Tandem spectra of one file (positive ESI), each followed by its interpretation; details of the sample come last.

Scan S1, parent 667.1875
strong (>30%): 419.134 [C21H23O9+] 389.087 [C19H17O9+] 420.139
medium (5-30%): 345.245 207.067 667.180 [precursor] 177.055 [C10H9O3+] 137.060 [C8H9O2+] 325.216 [C22H29O2+] 390.095 [C19H18O9+•] 361.094 346.071 404.108 381.104 [C14H21O12+] 211.150 374.068 120.082 243.174 [C17H23O+] 209.131 341.172 337.110 206.101 175.039 [C10H7O3+] 395.268 167.068 293.079 325.105 421.139
Result: Likely formula C30H34O17 ([M+H]+, ion C30H35O17+). Likely class: Flavonoids. This scan alone may not settle the call. Estimated probability 0.92. Observed at 248 s.

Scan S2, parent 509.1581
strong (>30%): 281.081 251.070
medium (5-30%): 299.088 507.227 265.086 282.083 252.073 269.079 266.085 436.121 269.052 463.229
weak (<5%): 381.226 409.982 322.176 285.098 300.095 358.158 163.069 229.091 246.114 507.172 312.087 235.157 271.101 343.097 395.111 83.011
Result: Reads as metal adduct ion. Estimated probability 0.57. Observed at 249 s.

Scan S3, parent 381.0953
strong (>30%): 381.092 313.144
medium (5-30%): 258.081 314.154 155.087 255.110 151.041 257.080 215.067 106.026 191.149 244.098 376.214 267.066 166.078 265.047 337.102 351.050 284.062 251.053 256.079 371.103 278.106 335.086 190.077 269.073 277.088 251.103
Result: Ion formula probably C19H18NaO7+. This scan alone may not settle the call. Much of the strong signal is not assigned to this ion. Observed at 250 s.

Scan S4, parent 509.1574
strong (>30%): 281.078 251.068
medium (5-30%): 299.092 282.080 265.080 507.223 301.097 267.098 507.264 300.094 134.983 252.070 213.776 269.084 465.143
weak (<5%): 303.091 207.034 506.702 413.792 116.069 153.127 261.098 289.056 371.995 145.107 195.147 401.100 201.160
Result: Reads as metal adduct ion. Estimated probability 0.57. Observed at 250 s.

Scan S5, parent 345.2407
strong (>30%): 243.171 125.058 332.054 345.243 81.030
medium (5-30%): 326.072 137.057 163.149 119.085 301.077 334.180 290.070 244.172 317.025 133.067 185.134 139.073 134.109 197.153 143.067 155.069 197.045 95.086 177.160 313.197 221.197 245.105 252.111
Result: Low-mass fragments fit 95.086 C7H11+. No confident formula. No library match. Observed at 253 s.

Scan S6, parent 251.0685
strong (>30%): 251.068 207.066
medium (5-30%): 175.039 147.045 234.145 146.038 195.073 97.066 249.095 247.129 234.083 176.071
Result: The ion is C14H12NaO3+. This ion alone may not settle the call. Observed at 257 s.

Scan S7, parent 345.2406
strong (>30%): 243.173 [C17H23O+] 345.241 [precursor] 125.056 [C5H10NaO2+]
medium (5-30%): 81.030 [C3H6NaO+] 126.060 203.181 325.105 95.085 [C7H11+] 270.075 82.035 119.081 149.137 121.099 285.119 213.079 123.117 [C9H15+] 343.217 177.134 233.043 136.047 184.127 289.027 183.108 280.095 135.043 [C8H7O2+] 143.070 [C7H11O3+] 237.109 343.135
Result: Ion formula probably C20H34NaO3+. Estimated probability 0.59. Observed at 262 s.

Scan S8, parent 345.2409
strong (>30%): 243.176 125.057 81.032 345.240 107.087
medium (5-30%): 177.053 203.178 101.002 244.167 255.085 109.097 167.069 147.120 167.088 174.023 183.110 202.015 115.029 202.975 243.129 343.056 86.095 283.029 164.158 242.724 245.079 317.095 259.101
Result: No confident formula. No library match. Observed at 264 s.

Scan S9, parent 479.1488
strong (>30%): 251.069 [C16H11O3+]
medium (5-30%): 252.073 472.734 269.080 [C16H13O4+] 467.739 467.236 223.096 [C12H15O4+] 466.732 473.240 351.215 458.728 270.082 468.242
weak (<5%): 459.240 306.114 166.095 423.203 466.209 271.103 411.198 321.151 337.683 410.205 226.110 402.183 404.209 299.087 404.377
Result: The ion is C28H24NaO6+. This scan alone may not settle the call. Estimated probability 0.92. Observed at 264 s.

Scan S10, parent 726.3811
strong (>30%): 726.381 [precursor]
medium (5-30%): 682.354 638.325 [C30H45N7NaO7+ loss of C4H8O2] 708.373
weak (<5%): 683.362 698.386 [C33H53N7NaO8+ loss of CO] 610.334 654.363 [C33H48N7O7+ loss of CH5NaO2] 664.348 425.251 371.675 207.066 372.178 507.294 636.356 369.193 723.371 397.085 723.880 655.355 463.264 684.362 426.258 665.340 [C33H48N5NaO8+•] 553.303 597.338 611.343 440.235
Result: Likely formula C34H53N7O9 ([M+Na]+, ion C34H53N7NaO9+). Estimated probability 0.75. Observed at 267 s.

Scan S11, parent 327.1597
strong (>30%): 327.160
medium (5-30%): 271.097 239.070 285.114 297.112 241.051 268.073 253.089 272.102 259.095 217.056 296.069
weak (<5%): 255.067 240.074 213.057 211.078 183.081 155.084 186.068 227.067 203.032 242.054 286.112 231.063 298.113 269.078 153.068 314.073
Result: The ion is C20H23O4+. This scan alone may not settle the call. Observed at 267 s.

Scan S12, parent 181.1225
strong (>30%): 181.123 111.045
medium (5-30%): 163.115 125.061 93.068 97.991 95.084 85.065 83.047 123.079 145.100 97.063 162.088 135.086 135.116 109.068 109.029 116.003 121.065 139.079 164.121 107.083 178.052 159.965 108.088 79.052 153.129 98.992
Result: The ion is C11H17O2+. Observed at 268 s.

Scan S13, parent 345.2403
strong (>30%): 81.031 [C3H6NaO+] 243.173 [C17H23O+] 125.059 345.242 [precursor]
medium (5-30%): 233.191 343.157 107.086 [C8H11+] 143.069 119.084 167.074 144.075 181.048 302.065 95.051 323.080 341.084 243.081 302.880 329.066 124.054 158.037 189.079 284.064 81.068 270.041 275.045 287.081 288.082
Result: Ion formula probably C20H34NaO3+. Estimated probability 0.75. Observed at 268 s.

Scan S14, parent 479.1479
strong (>30%): 251.070 [C16H11O3+]
medium (5-30%): 269.081 [C16H13O4+] 223.094 252.070 281.083 229.088 221.114
weak (<5%): 137.062 369.194 124.993 251.168 341.164 313.105 130.040 225.090 266.074 297.143 299.094 314.110
Result: The ion is C28H24NaO6+. This scan alone may not settle the call. Estimated probability 0.92. Observed at 268 s.

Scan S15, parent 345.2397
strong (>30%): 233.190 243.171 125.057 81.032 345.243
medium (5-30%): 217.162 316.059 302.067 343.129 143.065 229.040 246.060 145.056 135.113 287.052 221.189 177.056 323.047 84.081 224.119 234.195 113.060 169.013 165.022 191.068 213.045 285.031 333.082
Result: Low-mass fragments fit 135.113 C5H15N2O2+, 113.060 C6H9O2+, 84.081 C5H10N+. No confident formula. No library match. Observed at 269 s.

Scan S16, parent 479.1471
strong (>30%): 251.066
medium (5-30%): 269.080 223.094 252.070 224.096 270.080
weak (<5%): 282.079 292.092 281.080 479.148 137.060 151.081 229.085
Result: Ion formula probably C28H24NaO6+. This scan alone may not settle the call. Observed at 269 s.

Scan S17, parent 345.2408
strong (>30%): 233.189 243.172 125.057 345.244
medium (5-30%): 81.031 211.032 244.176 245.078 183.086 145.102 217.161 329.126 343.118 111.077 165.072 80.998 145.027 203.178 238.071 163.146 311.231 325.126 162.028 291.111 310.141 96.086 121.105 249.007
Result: Ion formula probably C20H34NaO3+. This scan alone may not settle the call. Observed at 270 s.

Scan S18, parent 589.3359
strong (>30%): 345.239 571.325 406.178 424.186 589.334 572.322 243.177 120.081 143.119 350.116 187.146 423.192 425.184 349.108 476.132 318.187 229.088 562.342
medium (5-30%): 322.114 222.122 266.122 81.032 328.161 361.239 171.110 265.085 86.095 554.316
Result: The ion is C29H45N6O7+. This scan alone may not settle the call. Observed at 272 s.

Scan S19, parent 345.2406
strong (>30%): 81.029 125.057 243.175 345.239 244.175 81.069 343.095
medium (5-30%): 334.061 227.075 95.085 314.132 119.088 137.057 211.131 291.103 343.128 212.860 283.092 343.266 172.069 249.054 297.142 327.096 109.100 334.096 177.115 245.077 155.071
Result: Ion formula probably C20H34NaO3+. Much of the strong signal is not assigned to this ion. Observed at 272 s.

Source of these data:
Source: Citrus sinensis
Mass spectrometer: maXis 4G
Preparation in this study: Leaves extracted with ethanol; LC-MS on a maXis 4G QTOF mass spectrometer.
Extract: ethanol
Material: leaf
Method: maXis 4G LC-MS
Study: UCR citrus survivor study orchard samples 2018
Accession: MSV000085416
